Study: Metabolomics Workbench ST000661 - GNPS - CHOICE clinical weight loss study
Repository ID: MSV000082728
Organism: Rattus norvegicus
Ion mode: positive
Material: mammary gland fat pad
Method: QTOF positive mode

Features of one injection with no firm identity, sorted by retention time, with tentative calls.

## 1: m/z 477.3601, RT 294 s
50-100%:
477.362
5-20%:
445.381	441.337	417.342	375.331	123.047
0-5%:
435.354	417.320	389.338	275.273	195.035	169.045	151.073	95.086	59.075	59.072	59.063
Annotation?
Losses from the precursor: C2H2O to 435.354, C2H4O2 to 417.342. Fragments with one fitting formula: 95.086 C7H11+. Formula: undetermined. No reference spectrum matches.

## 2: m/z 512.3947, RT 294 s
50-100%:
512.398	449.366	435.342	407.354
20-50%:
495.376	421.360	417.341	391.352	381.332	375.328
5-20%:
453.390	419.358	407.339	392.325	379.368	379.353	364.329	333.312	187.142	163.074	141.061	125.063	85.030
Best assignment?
Tentative composition C29H54NO6+. This ion alone may not settle the call.

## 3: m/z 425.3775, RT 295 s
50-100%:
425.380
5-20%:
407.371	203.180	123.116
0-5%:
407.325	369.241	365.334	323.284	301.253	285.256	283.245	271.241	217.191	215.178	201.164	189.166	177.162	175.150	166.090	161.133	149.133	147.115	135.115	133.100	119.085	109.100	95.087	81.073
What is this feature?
Ion formula C30H49O+; adduct and structure open.

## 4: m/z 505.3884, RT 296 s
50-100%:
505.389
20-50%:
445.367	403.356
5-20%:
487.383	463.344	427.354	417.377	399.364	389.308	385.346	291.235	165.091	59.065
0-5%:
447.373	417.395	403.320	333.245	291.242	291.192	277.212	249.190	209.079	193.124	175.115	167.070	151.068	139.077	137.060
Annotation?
Tentative composition C31H53O5+. This scan alone may not settle the call. (p = 0.79).
Peaks: 505.389 precursor | 463.344 C28H47O5+ (C3H6 lost) | 445.367 C29H49O3+ (C2H4O2 lost) | 403.356 C27H47O2+ | 403.320 C26H43O3+ | 399.364 C28H47O+ | 389.308 C25H41O3+ | 385.346 C27H45O+ | 333.245 C21H33O3+ | 165.091 C10H13O2+ | 137.060 C8H9O2+
Structure candidates for C31H52O5 [M+H]+, most likely first: 0.11 3-(Acetyloxy)-5-hydroxycholestan-6-yl acetate #, CC(=O)OC1CCC2(C)C3CCC4(C)C(C(C)CCCC(C)C)CCC4C3CC(OC(C)=O)C2(O)C1 | 0.89 not listed

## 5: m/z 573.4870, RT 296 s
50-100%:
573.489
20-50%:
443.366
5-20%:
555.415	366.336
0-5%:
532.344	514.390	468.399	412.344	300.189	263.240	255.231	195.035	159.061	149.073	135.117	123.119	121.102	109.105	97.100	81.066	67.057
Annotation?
Fragments with one fitting formula: 135.117 C10H15+, 121.102 C9H13+, 97.100 C7H13+. Formula: undetermined. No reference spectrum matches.

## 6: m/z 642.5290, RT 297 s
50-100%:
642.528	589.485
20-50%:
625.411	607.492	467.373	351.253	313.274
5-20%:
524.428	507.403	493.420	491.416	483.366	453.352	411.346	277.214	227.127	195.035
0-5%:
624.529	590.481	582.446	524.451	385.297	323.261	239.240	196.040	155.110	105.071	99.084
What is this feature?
C37H72NO7+; most likely C37H68O7 as [M+NH4]+. No structure assigned. (p = 0.89).
Peaks: 642.528 precursor | 607.492 C37H67O6+ (H2O + NH3 lost) | 590.481 C36H64NO5+ (CH8O2 lost) | 589.485 C37H65O5+ (2 H2O + NH3 lost) | 467.373 C28H51O5+ | 411.346 C25H47O4+ | 385.297 C22H41O5+ | 351.253 C21H35O4+ | 313.274 C19H37O3+ | 227.127 C12H19O4+ | 105.071 C8H9+

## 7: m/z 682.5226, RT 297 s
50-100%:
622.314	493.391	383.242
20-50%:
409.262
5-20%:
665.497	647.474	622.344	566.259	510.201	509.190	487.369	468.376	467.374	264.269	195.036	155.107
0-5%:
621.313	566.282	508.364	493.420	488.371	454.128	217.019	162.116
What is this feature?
Tentative composition C39H72NO8+.
Peaks: 665.497 C39H69O8+ (NH3 lost) | 493.391 C30H53O5+ | 467.374 C28H51O5+ | 409.262 C23H37O6+ | 383.242 C21H35O6+ | 264.269 C18H34N+ | 155.107 C9H15O2+

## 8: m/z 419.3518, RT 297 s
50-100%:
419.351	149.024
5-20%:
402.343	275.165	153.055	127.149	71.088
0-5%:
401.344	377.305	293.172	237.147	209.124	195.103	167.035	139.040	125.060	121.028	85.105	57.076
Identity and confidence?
Tentative composition C27H47O3+. Possibly formed in the source.

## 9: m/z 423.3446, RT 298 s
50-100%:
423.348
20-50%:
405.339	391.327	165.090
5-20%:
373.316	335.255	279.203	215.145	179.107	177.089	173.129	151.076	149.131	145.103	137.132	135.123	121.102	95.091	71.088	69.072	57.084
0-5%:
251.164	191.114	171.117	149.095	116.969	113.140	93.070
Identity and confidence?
Fragments with one fitting formula: 171.117 C13H15+, 137.132 C10H17+, 121.102 C9H13+, 93.070 C7H9+. Formula: undetermined. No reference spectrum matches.

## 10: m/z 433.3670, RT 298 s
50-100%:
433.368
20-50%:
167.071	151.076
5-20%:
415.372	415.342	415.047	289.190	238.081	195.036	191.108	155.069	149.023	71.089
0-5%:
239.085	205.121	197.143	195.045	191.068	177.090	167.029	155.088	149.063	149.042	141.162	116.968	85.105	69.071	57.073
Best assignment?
Tentative composition C28H49O3+.

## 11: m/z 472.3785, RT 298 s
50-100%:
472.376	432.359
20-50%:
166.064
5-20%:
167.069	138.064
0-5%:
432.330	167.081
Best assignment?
Tentative formulas, best first: C30H50NO3+ (65% of fragment height). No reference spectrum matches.

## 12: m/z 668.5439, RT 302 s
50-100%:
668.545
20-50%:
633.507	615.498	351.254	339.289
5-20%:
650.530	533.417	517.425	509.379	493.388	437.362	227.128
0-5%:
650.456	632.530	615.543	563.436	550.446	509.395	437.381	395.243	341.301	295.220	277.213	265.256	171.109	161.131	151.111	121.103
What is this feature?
Tentative composition C39H74NO7+.
Peaks: 668.545 precursor | 633.507 C39H69O6+ (H2O + NH3 lost) | 615.498 C39H67O5+ (2 H2O + NH3 lost) | 550.446 C33H60NO5+ | 493.388 C30H53O5+ | 437.362 C27H49O4+ | 351.254 C21H35O4+ | 339.289 C21H39O3+ | 227.128 C12H19O4+

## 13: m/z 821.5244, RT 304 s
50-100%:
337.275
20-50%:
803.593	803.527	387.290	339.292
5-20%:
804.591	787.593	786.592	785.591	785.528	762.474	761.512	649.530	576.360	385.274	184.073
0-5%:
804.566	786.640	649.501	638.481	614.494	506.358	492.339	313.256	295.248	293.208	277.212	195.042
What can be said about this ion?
C46H78O10P+; most likely C46H77O10P as [M+H]+. No structure assigned. Likely class: Glycerophospholipids. (p = 0.88).
Peaks: 803.527 C46H76O9P+ (H2O lost) | 761.512 C44H74O8P+ (C2H4O2 lost) | 387.290 C25H39O3+ | 339.292 C21H39O3+ | 337.275 C21H37O3+ | 184.073 C9H12O4+•

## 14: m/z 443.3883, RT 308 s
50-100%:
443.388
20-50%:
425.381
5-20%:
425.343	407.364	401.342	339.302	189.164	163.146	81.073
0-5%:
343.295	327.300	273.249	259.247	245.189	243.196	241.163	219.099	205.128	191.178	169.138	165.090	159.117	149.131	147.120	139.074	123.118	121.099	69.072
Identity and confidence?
Ion formula C30H51O2+; adduct and structure open.

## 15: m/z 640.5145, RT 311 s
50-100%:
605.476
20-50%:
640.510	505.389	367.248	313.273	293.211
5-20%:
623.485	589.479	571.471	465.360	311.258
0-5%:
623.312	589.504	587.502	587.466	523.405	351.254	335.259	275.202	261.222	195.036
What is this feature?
C37H70NO7+; most likely C37H66O7 as [M+NH4]+. No structure assigned. (p = 0.77).
Peaks: 640.510 precursor | 605.476 C37H65O6+ (H2O + NH3 lost) | 587.466 C37H63O5+ (2 H2O + NH3 lost) | 465.360 C28H49O5+ | 367.248 C21H35O5+ | 335.259 C21H35O3+ | 313.273 C19H37O3+ | 311.258 C19H35O3+ | 293.211 C18H29O3+

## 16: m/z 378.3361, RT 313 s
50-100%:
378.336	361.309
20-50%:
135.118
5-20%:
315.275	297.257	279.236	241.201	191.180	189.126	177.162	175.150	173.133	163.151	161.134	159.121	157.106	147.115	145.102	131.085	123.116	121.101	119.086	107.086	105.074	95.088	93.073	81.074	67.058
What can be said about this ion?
Tentatively the lipid FA 22:4 ethyl ester (C24H40O2, [M+NH4]+). (p = 0.67).
Peaks: 378.336 precursor | 361.309 C24H41O2+ (NH3 lost) | 297.257 C22H33+ (C2H11NO2 lost) | 191.180 C14H23+ | 173.133 C13H17+ | 161.134 C12H17+ | 145.102 C11H13+ | 135.118 C10H15+ | 131.085 C10H11+ | 123.116 C9H15+ | 121.101 C9H13+ | 119.086 C9H11+ | 107.086 C8H11+

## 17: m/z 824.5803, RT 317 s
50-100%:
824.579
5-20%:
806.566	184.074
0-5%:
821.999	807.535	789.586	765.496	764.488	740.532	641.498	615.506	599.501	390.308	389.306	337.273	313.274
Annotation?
Probably PC 38:5;O, C46H82NO9P, as [M+H]+. This scan alone may not settle the call. (p = 0.75).
Peaks: 824.579 precursor | 599.501 C39H67O4+ | 389.306 C25H41O3+ | 337.273 C21H37O3+ | 313.274 C19H37O3+ | 184.074 C5H15NO4P+

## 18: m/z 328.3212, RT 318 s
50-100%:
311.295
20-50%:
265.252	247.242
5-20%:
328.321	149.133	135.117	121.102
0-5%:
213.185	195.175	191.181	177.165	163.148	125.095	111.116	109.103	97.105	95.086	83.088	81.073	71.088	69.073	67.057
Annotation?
Probably FA 18:1 ethyl ester, C20H38O2, as [M+NH4]+. (p = 0.72).
Peaks: 328.321 precursor | 311.295 C20H39O2+ (NH3 lost) | 265.252 C18H33O+ (C2H9NO lost) | 247.242 C18H31+ (C2H11NO2 lost) | 163.148 C12H19+ | 149.133 C11H17+ | 135.117 C10H15+ | 121.102 C9H13+

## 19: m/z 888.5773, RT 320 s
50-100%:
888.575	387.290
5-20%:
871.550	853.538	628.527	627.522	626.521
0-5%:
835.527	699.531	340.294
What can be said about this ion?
C50H83NO10P+; most likely C50H79O10P as [M+NH4]+. No structure assigned. Likely class: Glycerophospholipids. (p = 0.89).
Peaks: 888.575 precursor | 871.550 C50H80O10P+ (NH3 lost) | 853.538 C50H78O9P+ (H2O + NH3 lost) | 835.527 C50H76O8P+ (2 H2O + NH3 lost) | 627.522 C37H71O7+ | 387.290 C25H39O3+
